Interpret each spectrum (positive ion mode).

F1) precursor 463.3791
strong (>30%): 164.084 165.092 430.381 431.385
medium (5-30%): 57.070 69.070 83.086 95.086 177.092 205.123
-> Tentative composition C29H51O4+. This ion alone may not settle the call. (p = 0.79). RT 417 s.
Peak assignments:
205.123 C13H17O2+
177.092 C11H13O2+
165.092 C10H13O2+
164.084 C10H12O2+•
95.086 C7H11+
83.086 C6H11+
69.070 C5H9+
57.070 C4H9+

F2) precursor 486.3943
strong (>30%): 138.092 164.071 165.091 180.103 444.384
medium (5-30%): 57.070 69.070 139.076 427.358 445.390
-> Likely formula C31H51NO3 ([M+H]+, ion C31H52NO3+). (p = 0.73). RT 417 s.
Peak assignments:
444.384 C29H50NO2+ loss of C2H2O
427.358 C29H47O2+ loss of C2H5NO
180.103 C10H14NO2+
165.091 C10H13O2+
164.071 C9H10NO2+
139.076 C8H11O2+
138.092 C8H12NO+
69.070 C5H9+
57.070 C4H9+

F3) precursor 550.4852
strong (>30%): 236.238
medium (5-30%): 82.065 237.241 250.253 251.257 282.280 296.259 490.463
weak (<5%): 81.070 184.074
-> Small ions: 82.065 C5H8N+. Formula candidates: C34H64NO4+ (76% of fragment height). RT 398 s.

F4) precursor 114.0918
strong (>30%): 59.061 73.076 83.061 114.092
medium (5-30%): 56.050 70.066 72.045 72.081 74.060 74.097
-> Likely formula C6H11NO ([M+H]+, ion C6H12NO+). (p = 0.77). RT 422 s.
Peak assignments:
114.092 precursor
74.060 C3H8NO+ loss of C3H4
72.081 C4H10N+ loss of C2H2O
72.045 C3H6NO+ loss of C3H6
70.066 C4H8N+ loss of C2H4O
56.050 C3H6N+ loss of C3H6O
Structure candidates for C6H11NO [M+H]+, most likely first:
Caprolactam, OC1=NCCCCC1 48%
3-iminohexan-2-one, CCCC(=N)C(C)=O 6%
other 46%

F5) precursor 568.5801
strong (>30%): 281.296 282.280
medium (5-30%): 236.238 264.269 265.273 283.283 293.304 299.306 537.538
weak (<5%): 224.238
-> Tentatively N-[2-(hexadecanoylamino)ethyl]heptadecanamide, CCCCCCCCCCCCCCCCC(=O)NCCNC(=O)CCCCCCCCCCCCCCC or a related isomer (C35H70N2O2, [M+NH4]+). A better scan would help confirm this. (p = 0.52). RT 409 s.
Peak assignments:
537.538 C34H69N2O2+ loss of CH5N
299.306 C18H39N2O+
282.280 C18H36NO+
281.296 C18H37N2+
264.269 C18H34N+
236.238 C16H30N+
224.238 C15H30N+
Structure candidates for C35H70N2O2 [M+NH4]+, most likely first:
N-[2-(hexadecanoylamino)ethyl]heptadecanamide, CCCCCCCCCCCCCCCCC(=O)NCCNC(=O)CCCCCCCCCCCCCCC 52%
other 48%

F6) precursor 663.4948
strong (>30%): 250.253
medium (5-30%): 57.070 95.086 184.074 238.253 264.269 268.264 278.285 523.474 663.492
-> Likely formula C36H68N2O7 ([M+Na]+, ion C36H68N2NaO7+). Class: Carboxylic acids and derivatives. A better scan would help confirm this. (p = 0.81). RT 401 s.
Peak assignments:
663.492 precursor
523.474 C33H63O4+
278.285 C19H36N+
268.264 C17H34NO+
264.269 C18H34N+
250.253 C17H32N+
238.253 C16H32N+
95.086 C7H11+
57.070 C4H9+
Structure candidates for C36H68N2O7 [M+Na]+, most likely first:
CC(C)CCCCCCCCCCCC(=O)OC(CCCCCCCCCCC(C)C)CC(=O)NCC(=O)NC(CO)C(=O)O 15%
CC(C)CCCCCCCCCCCC(CC(=O)NCC(=O)NC(CO)C(=O)O)OC(=O)CCCCCCCCCCC(C)C (in silico) 3%
Topostin D (D640), CCCCCCCCCCCCCC(CC(=O)NCC(=O)NC(CO)C(=O)O)OC(=O)CCCCCCCCCCCC(C)C 3%
NAGlySer 15:0/16:0, CCCCCCCCCCCCCCC(=O)OC(CCCCCCCC)CCCCCCC(=O)NCC(=O)NC(CO)C(=O)O 3%
other 76%

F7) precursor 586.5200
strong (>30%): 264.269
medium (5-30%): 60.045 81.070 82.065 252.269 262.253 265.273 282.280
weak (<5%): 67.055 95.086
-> A weak lead: Cer 38:5;O2, C38H67NO3, [M+H]+. (p = 0.54). RT 401 s.
Peak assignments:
282.280 C18H36NO+
264.269 C18H34N+
262.253 C18H32N+
252.269 C17H34N+
95.086 C7H11+
82.065 C5H8N+
81.070 C6H9+
67.055 C5H7+
60.045 C2H6NO+

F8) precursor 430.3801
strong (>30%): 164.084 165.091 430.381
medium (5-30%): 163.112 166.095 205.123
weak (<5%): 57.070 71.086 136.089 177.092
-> Small ions: 163.112 C11H15O+. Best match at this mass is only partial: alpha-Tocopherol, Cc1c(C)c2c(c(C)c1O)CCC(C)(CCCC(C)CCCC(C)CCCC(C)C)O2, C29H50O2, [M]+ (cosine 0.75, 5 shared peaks). RT 420 s.

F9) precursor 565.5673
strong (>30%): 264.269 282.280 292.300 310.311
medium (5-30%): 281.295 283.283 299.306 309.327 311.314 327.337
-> Likely N-[2-(hexadecanoylamino)ethyl]octadecanamide, CCCCCCCCCCCCCCCCCC(=O)NCCNC(=O)CCCCCCCCCCCCCCC or a close isomer (C36H72N2O2, [M+H]+). (p = 0.71). RT 410 s.
Peak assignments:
327.337 C20H43N2O+
310.311 C20H40NO+
309.327 C20H41N2+
299.306 C18H39N2O+
292.300 C20H38N+
282.280 C18H36NO+
281.295 C18H37N2+
264.269 C18H34N+
Structure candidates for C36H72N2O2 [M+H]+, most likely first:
N-[2-(hexadecanoylamino)ethyl]octadecanamide, CCCCCCCCCCCCCCCCCC(=O)NCCNC(=O)CCCCCCCCCCCCCCC 71%
other 29%

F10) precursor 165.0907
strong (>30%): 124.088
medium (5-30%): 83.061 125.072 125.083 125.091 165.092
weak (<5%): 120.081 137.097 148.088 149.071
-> Likely formula C10H12O2 ([M+H]+, ion C10H13O2+). RT 417 s.

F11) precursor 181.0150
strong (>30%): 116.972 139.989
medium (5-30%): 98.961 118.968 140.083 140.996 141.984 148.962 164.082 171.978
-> Reads as inorganic or metal-containing ion. (p = 0.80). RT 420 s.

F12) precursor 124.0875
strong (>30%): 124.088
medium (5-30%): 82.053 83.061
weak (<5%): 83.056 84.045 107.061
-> Tentative composition C6H10N3+. (p = 0.88). RT 405 s.
Peak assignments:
124.088 precursor
107.061 C6H7N2+ loss of NH3
83.061 C4H7N2+ loss of C2H3N

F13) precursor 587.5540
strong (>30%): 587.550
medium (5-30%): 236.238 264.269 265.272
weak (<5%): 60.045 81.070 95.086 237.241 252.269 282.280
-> Small ions: 95.086 C7H11+, 81.070 C6H9+, 60.045 C2H6NO+. RT 412 s.

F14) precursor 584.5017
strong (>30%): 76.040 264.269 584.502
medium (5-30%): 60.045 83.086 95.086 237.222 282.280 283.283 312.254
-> Tentative composition C36H67NNaO3+. This ion alone may not settle the call. (p = 0.81). RT 418 s.
Peak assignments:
584.502 precursor
312.254 C18H34NO3+
282.280 C18H36NO+
264.269 C18H34N+
237.222 C16H29O+
95.086 C7H11+
83.086 C6H11+
76.040 C2H6NO2+
60.045 C2H6NO+

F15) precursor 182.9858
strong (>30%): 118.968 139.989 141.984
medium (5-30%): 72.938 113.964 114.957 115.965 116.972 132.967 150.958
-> Reads as inorganic or metal-containing ion. (p = 0.80). RT 406 s.

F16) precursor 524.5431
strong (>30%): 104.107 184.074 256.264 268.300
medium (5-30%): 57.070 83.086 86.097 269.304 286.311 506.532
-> Neutral losses: H2O to 506.532. Small ions: 104.107 C5H14NO+, 86.097 C5H12N+, 83.086 C6H11+, 57.070 C4H9+. Possible markers: 104.107 (choline). RT 407 s.

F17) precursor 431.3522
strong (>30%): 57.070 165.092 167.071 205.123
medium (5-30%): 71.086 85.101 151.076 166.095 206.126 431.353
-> Tentative composition C28H47O3+. A better scan would help confirm this. (p = 0.89). RT 403 s.
Peak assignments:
431.353 precursor
205.123 C13H17O2+
167.071 C9H11O3+
165.092 C10H13O2+
151.076 C9H11O2+
85.101 C6H13+
71.086 C5H11+
57.070 C4H9+
Structure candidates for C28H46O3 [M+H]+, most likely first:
CC(=CCC1=C(O)C(C)=C(C)C(=O)C1=O)CCCC(C)CCCC(C)CCCC(C)C 10%
CC1=C(C)C2=C(CCC(C)(CCCC(C)CCCC(C)CCCC(C)C)O2)C(=O)C1=O 3%
Cc1c(O)cc2c(c1C)OC(C)(CCCC(C)CCCC(C)CCCC(C)C)CC2=O 3%
other 84%

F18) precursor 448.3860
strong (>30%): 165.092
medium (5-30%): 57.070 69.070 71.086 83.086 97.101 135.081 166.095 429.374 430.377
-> Neutral losses: H2O to 430.377. Small ions: 135.081 C9H11O+, 97.101 C7H13+, 83.086 C6H11+, 71.086 C5H11+, 69.070 C5H9+, 57.070 C4H9+. RT 418 s.

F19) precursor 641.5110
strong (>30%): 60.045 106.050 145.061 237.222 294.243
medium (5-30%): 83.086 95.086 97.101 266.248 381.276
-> Likely formula C36H68N2O7 ([M+H]+, ion C36H69N2O7+). Class: Carboxylic acids and derivatives. (p = 0.97). RT 400 s.
Peak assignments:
381.276 C21H37N2O4+
294.243 C18H32NO2+
266.248 C17H32NO+
237.222 C16H29O+
145.061 C5H9N2O3+
106.050 C3H8NO3+
97.101 C7H13+
95.086 C7H11+
83.086 C6H11+
60.045 C2H6NO+
Structure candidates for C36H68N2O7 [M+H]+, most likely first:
CC(C)CCCCCCCCCCCC(=O)OC(CCCCCCCCCCC(C)C)CC(=O)NCC(=O)NC(CO)C(=O)O 10%
Topostin D (D640), CCCCCCCCCCCCCC(CC(=O)NCC(=O)NC(CO)C(=O)O)OC(=O)CCCCCCCCCCCC(C)C 8%
other 82%

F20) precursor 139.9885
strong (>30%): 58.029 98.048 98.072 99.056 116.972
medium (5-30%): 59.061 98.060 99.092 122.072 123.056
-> Not annotated. RT 406 s.

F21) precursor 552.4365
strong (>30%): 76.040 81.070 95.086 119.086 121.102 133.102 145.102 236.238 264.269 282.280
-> Small ions: 145.102 C11H13+, 133.102 C10H13+, 121.102 C9H13+, 119.086 C9H11+, 95.086 C7H11+, 81.070 C6H9+, 76.040 C2H6NO2+. RT 423 s.

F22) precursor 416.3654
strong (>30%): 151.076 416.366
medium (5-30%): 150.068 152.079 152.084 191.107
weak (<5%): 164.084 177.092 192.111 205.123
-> Formula candidates: C24H51NO2P+ (88% of fragment height). RT 402 s.

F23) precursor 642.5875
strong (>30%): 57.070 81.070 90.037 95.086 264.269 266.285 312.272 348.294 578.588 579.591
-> Likely formula C39H79NO3S ([M+H]+, ion C39H80NO3S+). (p = 0.81). RT 403 s.
Peak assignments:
578.588 C38H76NO2+ loss of CH4OS
348.294 C19H42NO2S+
312.272 C19H38NS+
266.285 C18H36N+
264.269 C18H34N+
95.086 C7H11+
90.037 C3H8NS+
81.070 C6H9+
57.070 C4H9+

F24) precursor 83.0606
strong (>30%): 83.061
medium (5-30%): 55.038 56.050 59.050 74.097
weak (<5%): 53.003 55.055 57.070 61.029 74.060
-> Likely formula C4H6N2 ([M+H]+, ion C4H7N2+). RT 405 s.

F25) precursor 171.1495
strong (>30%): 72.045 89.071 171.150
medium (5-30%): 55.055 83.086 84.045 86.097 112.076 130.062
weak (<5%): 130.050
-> Likely formula C9H18N2O ([M+H]+, ion C9H19N2O+). (p = 0.90). RT 401 s.
Peak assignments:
171.150 precursor
112.076 C6H10NO+ loss of C3H9N
89.071 C3H9N2O+ loss of C6H10
86.097 C5H12N+ loss of C4H7NO
84.045 C4H6NO+ loss of C5H13N
83.086 C6H11+ loss of C3H8N2O
72.045 C3H6NO+ loss of C6H13N
55.055 C4H7+
Structure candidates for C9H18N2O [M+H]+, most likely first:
3-Cyclohexyl-1,1-dimethylurea, CN(C)C(=O)NC1CCCCC1 45%
other 55%

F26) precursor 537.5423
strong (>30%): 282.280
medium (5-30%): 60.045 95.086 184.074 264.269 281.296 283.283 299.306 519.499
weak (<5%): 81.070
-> Small ions: 95.086 C7H11+, 60.045 C2H6NO+. RT 398 s.

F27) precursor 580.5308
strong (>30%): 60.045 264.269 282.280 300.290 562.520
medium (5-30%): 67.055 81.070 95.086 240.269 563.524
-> A weak lead: Cer 36:2;O3, C36H69NO4, [M+H]+. (p = 0.51). RT 400 s.
Peak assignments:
562.520 C36H68NO3+ loss of H2O
300.290 C18H38NO2+
282.280 C18H36NO+
264.269 C18H34N+
240.269 C16H34N+
95.086 C7H11+
81.070 C6H9+
67.055 C5H7+
60.045 C2H6NO+

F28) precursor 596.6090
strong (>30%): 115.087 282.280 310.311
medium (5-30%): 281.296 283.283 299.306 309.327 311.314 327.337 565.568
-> Tentative composition C37H78N3O2+. (p = 0.53). RT 413 s.
Peak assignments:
565.568 C36H73N2O2+ loss of CH5N
327.337 C20H43N2O+
310.311 C20H40NO+
309.327 C20H41N2+
299.306 C18H39N2O+
282.280 C18H36NO+
281.296 C18H37N2+
115.087 C5H11N2O+
Structure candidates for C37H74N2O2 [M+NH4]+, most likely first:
N-[2-(heptadecanoylamino)ethyl]octadecanamide, CCCCCCCCCCCCCCCCCC(=O)NCCNC(=O)CCCCCCCCCCCCCCCC 50%
other 50%

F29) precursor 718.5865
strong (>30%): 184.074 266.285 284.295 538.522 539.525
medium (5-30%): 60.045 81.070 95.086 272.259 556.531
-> Neutral losses: C6H12O6 to 538.522. Small ions: 95.086 C7H11+, 81.070 C6H9+, 60.045 C2H6NO+. RT 403 s.

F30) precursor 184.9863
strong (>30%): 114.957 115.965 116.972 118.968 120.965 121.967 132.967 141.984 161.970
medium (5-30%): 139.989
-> Reads as inorganic or metal-containing ion. (p = 0.80). RT 407 s.

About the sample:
Organism: Mus musculus
Instrument: Q-Exactive
Sample: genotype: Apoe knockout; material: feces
Study: ApoEKO IHC mousegut
